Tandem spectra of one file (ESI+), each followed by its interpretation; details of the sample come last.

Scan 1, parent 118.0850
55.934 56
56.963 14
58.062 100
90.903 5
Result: The ion is C5H12NO2+. This scan alone may not settle the call. Much of the strong signal is not assigned to this ion. tR 0.5 min.

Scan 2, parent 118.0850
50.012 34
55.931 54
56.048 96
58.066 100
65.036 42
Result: The ion is C5H12NO2+. This scan alone may not settle the call. (p = 0.95). tR 0.6 min.
Peak formulas, by exact mass: 56.048: C3H6N+ loss of C2H6O2; 58.066: C3H8N+ loss of C2H4O2

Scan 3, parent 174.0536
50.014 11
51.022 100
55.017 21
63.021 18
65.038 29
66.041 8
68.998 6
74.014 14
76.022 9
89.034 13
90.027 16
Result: Ion formula probably C10H8NO2+. This scan alone may not settle the call. (p = 0.66). tR 1.1 min.
Peak formulas, by exact mass: 51.022: C4H3+; 55.017: C3H3O+; 65.038: C5H5+; 68.998: C3HO2+

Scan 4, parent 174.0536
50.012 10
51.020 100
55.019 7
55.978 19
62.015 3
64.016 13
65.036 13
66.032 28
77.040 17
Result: Ion formula probably C10H8NO2+. This scan alone may not settle the call. Much of the strong signal is not assigned to this ion. tR 1.1 min.

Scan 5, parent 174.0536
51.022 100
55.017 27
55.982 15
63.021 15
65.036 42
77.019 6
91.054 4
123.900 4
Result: Ion formula probably C10H8NO2+. This scan alone may not settle the call. (p = 0.72). tR 1.1 min.
Peak formulas, by exact mass: 51.022: C4H3+; 55.017: C3H3O+; 63.021: C5H3+

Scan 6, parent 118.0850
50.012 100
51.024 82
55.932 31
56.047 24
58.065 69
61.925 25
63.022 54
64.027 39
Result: The ion is C5H12NO2+. This scan alone may not settle the call. Much of the strong signal is not assigned to this ion. tR 1.2 min.

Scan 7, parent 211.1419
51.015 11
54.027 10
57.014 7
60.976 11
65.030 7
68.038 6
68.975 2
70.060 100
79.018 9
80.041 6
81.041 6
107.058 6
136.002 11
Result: The ion is C11H19N2O2+. This scan alone may not settle the call. Much of the strong signal is not assigned to this ion. tR 1.3 min.

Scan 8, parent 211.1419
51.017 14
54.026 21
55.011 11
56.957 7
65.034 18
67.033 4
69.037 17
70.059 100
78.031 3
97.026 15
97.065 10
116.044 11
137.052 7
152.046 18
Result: The ion is C11H19N2O2+. This scan alone may not settle the call. Much of the strong signal is not assigned to this ion. tR 1.3 min.

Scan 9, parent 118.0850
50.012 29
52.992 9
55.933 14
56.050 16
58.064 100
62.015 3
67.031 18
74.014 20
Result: The ion is C5H12NO2+. Class: Carboxylic acids and derivatives. This scan alone may not settle the call. (p = 0.97). tR 1.3 min.
Peak formulas, by exact mass: 56.050: C3H6N+ loss of C2H6O2; 58.064: C3H8N+ loss of C2H4O2

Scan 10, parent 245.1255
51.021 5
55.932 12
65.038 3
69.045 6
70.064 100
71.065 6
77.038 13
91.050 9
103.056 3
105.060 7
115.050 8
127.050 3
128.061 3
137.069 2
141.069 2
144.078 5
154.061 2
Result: [M+H]+ of C14H16N2O2; a weak lead is cyclo(L-Phe-D-Pro), O=C1NC(Cc2ccccc2)C(=O)N2CCCC12 or something close to it. (p = 0.68). tR 1.4 min.
Peak formulas, by exact mass: 51.021: C4H3+; 69.045: C3H5N2+; 70.064: C4H8N+; 77.038: C6H5+; 91.050: C2H7N2O2+; 115.050: C4H7N2O2+
Chance of each structure for C14H16N2O2 [M+H]+: 0.68 cyclo(L-Phe-D-Pro), O=C1NC(Cc2ccccc2)C(=O)N2CCCC12; 0.32 not listed

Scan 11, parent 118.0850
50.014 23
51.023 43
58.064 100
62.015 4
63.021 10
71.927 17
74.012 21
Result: Ion formula probably C5H12NO2+. (p = 0.67). tR 1.4 min.
Peak formulas, by exact mass: 51.023: C4H3+ loss of CH9NO2; 58.064: C3H8N+ loss of C2H4O2

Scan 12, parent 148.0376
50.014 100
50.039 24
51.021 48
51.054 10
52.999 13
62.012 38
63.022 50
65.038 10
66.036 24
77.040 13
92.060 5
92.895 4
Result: The ion is C8H6NO2+. This scan alone may not settle the call. (p = 0.95). tR 1.4 min.
Peak formulas, by exact mass: 63.022: C5H3+ loss of C3H3NO2; 65.038: C5H5+ loss of C3HNO2; 77.040: C6H5+ loss of C2HNO2

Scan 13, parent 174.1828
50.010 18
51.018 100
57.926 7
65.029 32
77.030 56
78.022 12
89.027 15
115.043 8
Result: Ion formula probably C10H24NO+. This scan alone may not settle the call. Much of the strong signal is not assigned to this ion. tR 1.4 min.

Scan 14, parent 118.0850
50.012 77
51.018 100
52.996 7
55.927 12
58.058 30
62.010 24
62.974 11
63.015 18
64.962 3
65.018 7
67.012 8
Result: The ion is C5H12NO2+. This scan alone may not settle the call. Much of the strong signal is not assigned to this ion. tR 1.5 min.

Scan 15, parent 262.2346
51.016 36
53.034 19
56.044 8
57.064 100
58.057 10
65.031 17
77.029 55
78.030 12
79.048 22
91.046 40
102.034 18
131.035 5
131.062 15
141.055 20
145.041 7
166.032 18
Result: Ion formula probably C14H32NO3+. This scan alone may not settle the call. Much of the strong signal is not assigned to this ion. tR 1.5 min.

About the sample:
Sample origin: Antarctic bacteria
Instrument: Agilent QTOF
Medium: ES
Study: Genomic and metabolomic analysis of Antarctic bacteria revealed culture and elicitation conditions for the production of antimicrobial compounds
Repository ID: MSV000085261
